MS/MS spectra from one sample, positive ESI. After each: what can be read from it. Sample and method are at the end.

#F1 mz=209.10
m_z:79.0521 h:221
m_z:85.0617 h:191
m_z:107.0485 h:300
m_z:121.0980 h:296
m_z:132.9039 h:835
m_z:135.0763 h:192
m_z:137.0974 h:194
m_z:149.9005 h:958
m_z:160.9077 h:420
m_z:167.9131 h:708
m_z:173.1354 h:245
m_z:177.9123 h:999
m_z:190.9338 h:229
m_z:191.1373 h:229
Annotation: Likely inorganic or metal-containing ion. This scan alone may not settle the call. RT 9.9 min.

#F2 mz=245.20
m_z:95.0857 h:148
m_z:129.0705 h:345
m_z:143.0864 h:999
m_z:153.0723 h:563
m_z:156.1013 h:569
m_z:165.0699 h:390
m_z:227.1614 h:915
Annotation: Likely inorganic or metal-containing ion. This scan alone may not settle the call. RT 9.9 min.

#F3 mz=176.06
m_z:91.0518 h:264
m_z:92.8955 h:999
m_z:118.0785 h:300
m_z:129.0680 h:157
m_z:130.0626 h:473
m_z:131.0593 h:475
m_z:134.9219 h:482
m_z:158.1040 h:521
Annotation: Likely inorganic or metal-containing ion. This scan alone may not settle the call. RT 9.9 min.

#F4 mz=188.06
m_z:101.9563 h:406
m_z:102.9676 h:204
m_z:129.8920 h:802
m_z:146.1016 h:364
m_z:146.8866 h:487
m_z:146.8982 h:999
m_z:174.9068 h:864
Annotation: Likely inorganic or metal-containing ion. RT 9.9 min.

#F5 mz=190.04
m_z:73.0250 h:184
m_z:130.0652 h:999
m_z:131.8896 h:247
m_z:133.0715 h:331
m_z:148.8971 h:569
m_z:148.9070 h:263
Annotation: Likely inorganic or metal-containing ion. This scan alone may not settle the call. RT 9.9 min.

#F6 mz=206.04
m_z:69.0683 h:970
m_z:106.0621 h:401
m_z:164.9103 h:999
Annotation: Likely inorganic or metal-containing ion. This scan alone may not settle the call. RT 9.9 min.

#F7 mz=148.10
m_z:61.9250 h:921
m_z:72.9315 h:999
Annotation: Likely inorganic or metal-containing ion. This scan alone may not settle the call. RT 9.9 min.

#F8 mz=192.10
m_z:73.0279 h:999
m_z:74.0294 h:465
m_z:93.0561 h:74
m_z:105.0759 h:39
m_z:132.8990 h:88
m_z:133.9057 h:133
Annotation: Likely inorganic or metal-containing ion. This scan alone may not settle the call. RT 9.9 min.

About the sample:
Organism: Mus musculus
Acquired on: ABI Sciex 5600 TripleTOF
Study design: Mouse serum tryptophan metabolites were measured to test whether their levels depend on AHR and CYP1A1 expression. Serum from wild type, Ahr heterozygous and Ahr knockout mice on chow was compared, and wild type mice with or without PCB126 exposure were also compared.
Treatment: untreated control
Genotype: wild type
Material: serum
This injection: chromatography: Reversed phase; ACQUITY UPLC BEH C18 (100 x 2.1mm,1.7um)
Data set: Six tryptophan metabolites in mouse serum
